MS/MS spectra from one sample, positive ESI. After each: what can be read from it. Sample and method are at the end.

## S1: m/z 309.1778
166.084:100[C7H13NNaO2+] 196.046:21 194.049:5 195.929:3 59.049:3 195.913:3 69.959:3 193.930:3 194.117:2 82.104:2
Assignment: Tentative composition C14H26N2NaO4+. Confidence 0.54.

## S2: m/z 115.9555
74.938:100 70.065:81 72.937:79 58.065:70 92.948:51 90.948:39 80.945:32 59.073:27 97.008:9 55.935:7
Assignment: Likely inorganic or metal-containing ion. Confidence 0.80.

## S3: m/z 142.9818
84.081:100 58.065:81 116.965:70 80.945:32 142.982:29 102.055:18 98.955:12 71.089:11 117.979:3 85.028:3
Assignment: Unassigned.

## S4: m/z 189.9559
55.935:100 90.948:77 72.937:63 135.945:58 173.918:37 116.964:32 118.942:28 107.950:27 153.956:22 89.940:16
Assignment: Likely inorganic or metal-containing ion. Confidence 0.80.

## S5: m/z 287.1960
144.102:100[C7H14NO2+] 139.006:67 196.045:17 129.010:15 75.023:7 72.081:4 194.117:3 195.070:3 193.930:3 112.007:2
Assignment: Tentative composition C14H27N2O4+. Confidence 0.70.

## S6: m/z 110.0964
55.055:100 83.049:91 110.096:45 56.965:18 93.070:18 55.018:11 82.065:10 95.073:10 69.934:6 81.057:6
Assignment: The ion is C7H12N+.

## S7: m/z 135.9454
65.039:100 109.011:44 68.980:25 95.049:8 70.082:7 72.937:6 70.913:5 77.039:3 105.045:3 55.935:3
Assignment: No annotation.

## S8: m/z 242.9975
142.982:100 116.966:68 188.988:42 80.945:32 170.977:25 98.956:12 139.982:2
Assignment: Likely inorganic or metal-containing ion. Confidence 0.80.
